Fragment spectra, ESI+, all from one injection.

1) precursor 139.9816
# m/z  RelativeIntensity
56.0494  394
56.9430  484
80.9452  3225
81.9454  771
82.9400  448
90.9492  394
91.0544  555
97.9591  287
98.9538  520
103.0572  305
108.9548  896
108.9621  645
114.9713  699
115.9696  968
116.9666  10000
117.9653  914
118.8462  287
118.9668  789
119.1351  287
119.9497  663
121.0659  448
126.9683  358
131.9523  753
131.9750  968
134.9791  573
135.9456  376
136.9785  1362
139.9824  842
Reads as inorganic or metal-containing ion. Estimated probability 0.65. RT 4.6 min.

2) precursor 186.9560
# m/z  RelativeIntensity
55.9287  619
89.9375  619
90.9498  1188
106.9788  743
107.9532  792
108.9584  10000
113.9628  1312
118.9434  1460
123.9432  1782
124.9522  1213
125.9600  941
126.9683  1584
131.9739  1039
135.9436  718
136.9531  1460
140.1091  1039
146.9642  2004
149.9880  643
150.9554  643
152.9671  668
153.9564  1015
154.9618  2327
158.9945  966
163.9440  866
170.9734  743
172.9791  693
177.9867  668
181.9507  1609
Reads as inorganic or metal-containing ion. Estimated probability 0.80. RT 4.5 min.

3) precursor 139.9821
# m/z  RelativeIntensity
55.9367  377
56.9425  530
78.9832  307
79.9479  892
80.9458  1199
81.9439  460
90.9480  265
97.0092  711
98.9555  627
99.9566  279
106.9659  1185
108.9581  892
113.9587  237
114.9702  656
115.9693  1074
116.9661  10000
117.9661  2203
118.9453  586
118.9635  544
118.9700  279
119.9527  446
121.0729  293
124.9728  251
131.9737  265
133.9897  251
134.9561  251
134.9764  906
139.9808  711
Reads as inorganic or metal-containing ion. Estimated probability 0.65. RT 4.6 min.

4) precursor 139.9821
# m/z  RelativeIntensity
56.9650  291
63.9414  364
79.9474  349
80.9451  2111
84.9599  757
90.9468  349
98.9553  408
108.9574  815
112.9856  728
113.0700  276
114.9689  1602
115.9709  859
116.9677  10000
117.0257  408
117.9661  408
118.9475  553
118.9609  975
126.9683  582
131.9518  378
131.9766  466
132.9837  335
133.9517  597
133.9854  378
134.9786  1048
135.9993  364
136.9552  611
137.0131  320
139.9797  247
Reads as inorganic or metal-containing ion. Estimated probability 0.65. RT 4.6 min.

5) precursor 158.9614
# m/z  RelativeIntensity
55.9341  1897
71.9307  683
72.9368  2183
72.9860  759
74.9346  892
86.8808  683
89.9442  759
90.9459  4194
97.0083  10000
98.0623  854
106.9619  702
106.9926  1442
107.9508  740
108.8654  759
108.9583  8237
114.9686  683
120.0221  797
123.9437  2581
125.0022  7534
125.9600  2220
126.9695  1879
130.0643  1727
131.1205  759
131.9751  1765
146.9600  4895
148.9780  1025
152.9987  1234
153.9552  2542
Reads as inorganic or metal-containing ion. Estimated probability 0.80. RT 4.5 min.

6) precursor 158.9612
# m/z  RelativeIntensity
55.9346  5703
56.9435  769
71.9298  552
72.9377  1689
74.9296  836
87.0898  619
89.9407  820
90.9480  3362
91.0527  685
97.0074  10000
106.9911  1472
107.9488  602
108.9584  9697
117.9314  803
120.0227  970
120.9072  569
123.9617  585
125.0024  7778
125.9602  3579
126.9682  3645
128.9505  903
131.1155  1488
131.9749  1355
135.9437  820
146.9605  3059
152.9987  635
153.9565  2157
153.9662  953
Reads as inorganic or metal-containing ion. Estimated probability 0.80. RT 4.5 min.

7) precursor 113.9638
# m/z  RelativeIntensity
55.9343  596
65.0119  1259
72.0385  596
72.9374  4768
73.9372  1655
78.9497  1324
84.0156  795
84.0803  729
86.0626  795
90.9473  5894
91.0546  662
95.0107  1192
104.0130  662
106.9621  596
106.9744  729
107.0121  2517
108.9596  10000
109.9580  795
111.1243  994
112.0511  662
Reads as inorganic or metal-containing ion. Estimated probability 0.80. RT 4.5 min.

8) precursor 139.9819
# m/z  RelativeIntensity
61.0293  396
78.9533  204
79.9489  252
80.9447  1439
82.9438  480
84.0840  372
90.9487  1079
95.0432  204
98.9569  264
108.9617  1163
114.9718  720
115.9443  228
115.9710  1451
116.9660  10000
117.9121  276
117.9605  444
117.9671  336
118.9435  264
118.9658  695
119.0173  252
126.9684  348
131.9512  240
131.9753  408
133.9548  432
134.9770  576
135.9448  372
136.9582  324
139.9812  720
Reads as inorganic or metal-containing ion. Estimated probability 0.80. RT 4.5 min.

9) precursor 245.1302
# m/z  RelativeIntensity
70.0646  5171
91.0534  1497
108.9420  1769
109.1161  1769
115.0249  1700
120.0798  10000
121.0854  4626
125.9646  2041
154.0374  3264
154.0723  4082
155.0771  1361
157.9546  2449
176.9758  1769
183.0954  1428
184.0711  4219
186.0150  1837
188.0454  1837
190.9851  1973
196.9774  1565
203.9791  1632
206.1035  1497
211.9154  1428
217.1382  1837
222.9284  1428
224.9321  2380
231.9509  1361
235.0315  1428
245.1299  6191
Low-mass fragments fit 91.0534 C7H7+, 70.0646 C4H8N+. No confident formula. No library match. RT 4.4 min.

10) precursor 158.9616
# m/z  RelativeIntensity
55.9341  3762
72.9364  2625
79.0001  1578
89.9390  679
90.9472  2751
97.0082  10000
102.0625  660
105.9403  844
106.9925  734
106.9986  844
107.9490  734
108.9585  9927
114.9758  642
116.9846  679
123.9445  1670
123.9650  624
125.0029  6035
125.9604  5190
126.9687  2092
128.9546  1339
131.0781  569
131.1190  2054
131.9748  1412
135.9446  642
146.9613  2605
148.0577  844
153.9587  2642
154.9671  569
Reads as inorganic or metal-containing ion. Estimated probability 0.80. RT 4.5 min.

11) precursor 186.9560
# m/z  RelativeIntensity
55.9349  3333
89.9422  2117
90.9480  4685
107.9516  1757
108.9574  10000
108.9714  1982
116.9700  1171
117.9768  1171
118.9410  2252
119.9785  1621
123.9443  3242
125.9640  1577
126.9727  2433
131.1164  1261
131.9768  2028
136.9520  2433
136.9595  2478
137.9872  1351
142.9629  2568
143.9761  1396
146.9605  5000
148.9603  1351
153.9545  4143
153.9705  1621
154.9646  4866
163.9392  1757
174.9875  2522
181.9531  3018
Reads as inorganic or metal-containing ion. Estimated probability 0.80. RT 4.5 min.

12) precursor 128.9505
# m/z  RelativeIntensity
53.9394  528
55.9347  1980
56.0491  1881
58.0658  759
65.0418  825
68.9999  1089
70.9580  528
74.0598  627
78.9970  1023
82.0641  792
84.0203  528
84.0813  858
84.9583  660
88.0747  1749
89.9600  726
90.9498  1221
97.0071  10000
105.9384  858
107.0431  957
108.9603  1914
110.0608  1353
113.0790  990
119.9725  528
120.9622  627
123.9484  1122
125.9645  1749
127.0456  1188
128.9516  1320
Tentative composition C2H3Cl2O2+. Much of the strong signal is not assigned to this ion. RT 4.4 min.

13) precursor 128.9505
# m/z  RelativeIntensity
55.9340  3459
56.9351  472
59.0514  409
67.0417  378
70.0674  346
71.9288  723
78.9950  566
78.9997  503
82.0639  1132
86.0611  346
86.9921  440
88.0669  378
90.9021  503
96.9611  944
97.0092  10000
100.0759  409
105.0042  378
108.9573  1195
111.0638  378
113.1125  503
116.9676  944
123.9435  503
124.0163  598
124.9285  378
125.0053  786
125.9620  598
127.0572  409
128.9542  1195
Tentative composition C2H3Cl2O2+. A better scan would help confirm this. Much of the strong signal is not assigned to this ion. RT 4.4 min.

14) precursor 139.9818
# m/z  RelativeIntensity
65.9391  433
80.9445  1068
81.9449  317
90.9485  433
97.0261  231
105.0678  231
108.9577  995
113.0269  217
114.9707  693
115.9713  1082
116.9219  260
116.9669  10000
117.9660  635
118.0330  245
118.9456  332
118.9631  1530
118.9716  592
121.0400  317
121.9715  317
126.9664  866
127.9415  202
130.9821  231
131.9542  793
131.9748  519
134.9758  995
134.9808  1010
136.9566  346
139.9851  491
Reads as inorganic or metal-containing ion. Estimated probability 0.80. RT 4.4 min.

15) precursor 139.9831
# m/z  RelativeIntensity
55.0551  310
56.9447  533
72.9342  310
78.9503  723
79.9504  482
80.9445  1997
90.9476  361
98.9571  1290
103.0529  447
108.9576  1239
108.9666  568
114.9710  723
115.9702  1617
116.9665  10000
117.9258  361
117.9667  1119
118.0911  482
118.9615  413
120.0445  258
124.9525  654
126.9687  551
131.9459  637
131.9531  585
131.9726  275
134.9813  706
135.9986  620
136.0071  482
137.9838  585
Reads as inorganic or metal-containing ion. Estimated probability 0.80. RT 4.6 min.

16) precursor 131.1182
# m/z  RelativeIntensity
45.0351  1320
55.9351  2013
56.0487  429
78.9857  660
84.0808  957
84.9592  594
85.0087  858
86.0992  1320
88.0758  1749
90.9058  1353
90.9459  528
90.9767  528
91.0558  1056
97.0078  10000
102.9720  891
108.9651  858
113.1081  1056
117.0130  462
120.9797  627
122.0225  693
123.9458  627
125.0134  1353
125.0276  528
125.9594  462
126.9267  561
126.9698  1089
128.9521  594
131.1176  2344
Ion formula C6H15N2O+; adduct and structure open. A better scan would help confirm this. Much of the strong signal is not assigned to this ion. RT 4.5 min.

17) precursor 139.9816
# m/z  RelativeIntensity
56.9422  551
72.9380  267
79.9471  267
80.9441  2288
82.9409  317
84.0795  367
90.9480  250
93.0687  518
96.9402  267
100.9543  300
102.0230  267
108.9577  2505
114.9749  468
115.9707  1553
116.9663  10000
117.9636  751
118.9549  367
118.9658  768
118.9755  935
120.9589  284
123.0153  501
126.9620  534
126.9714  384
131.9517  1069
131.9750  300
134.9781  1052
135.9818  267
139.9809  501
Reads as inorganic or metal-containing ion. Estimated probability 0.65. RT 4.6 min.

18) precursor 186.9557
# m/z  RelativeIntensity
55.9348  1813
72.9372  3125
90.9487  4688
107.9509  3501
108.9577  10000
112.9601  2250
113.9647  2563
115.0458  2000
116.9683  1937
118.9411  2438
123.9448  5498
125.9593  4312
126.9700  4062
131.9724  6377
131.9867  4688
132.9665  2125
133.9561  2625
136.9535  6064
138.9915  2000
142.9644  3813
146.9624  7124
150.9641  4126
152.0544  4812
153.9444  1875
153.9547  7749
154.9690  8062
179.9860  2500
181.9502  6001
Reads as inorganic or metal-containing ion. Estimated probability 0.65. RT 4.5 min.

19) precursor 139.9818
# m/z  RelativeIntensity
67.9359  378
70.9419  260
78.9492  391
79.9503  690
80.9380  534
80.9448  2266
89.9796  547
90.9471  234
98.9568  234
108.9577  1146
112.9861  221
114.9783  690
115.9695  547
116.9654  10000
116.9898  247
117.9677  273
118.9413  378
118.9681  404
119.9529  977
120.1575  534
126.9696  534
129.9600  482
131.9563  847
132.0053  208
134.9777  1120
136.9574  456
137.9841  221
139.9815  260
Reads as inorganic or metal-containing ion. Estimated probability 0.65. RT 4.5 min.

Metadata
Organism or sample type: Dictyotales
Acquired on: UHPLC-ESI-MS qTof
Preparation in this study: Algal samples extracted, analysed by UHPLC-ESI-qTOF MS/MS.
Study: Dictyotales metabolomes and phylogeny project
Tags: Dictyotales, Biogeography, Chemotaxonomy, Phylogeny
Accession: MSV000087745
